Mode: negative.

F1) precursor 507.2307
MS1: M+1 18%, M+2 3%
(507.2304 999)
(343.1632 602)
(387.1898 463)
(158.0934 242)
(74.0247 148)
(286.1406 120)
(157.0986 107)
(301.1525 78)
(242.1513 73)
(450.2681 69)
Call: Formula candidates: C20H35N4O11- 0.44. Elutes at 2.7 min. Energy setting: 30.

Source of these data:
MS platform: Thermo Scientific Q Exactive Plus
